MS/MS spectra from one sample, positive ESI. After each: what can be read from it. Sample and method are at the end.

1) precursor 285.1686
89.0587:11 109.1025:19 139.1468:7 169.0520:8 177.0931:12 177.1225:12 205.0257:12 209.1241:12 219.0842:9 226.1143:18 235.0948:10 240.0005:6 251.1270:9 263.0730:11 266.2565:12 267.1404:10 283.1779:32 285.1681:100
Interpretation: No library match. Formula: undetermined. Small ions: 139.1468 C10H19+, 109.1025 C8H13+, 89.0587 C4H9O2+. Possible markers: 89.0587 (polyethylene glycol unit). Observed at 2.1 min.

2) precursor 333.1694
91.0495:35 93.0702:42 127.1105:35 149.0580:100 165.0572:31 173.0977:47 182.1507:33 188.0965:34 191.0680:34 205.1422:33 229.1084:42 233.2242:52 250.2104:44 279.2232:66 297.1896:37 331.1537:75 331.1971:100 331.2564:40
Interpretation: Best ion formula, uncertain: C17H26NaO5+. This ion alone may not settle the call. Observed at 4.9 min.

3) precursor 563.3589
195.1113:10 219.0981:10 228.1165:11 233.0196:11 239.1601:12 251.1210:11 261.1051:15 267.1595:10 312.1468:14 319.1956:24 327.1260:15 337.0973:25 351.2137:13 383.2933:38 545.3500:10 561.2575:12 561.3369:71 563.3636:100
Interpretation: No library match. Formula: undetermined. Precursor loses H2O to 545.3500, C6H12O6 to 383.2933. Observed at 4.9 min.

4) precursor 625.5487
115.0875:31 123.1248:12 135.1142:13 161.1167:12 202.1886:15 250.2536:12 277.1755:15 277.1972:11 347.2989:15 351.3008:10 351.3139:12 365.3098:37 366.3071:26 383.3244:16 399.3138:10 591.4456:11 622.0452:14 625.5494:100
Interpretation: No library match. Formula: undetermined. Small ions: 115.0875 C5H11N2O+. Observed at 8.1 min.

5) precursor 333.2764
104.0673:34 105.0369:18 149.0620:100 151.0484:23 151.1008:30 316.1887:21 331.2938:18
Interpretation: Best ion formula, uncertain: C20H38NaO2+. This ion alone may not settle the call. Some main peaks are unassigned, so the spectrum may be mixed. Observed at 8.3 min.

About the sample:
Sample origin: Homo sapiens
Instrument: maXis
Sample: treatment: decomposition of donor body outdoors; method: reverse phase C18, positive ESI, maXis II; material: skin swab; clinical group: deceased; extract: 80% methanol
Title: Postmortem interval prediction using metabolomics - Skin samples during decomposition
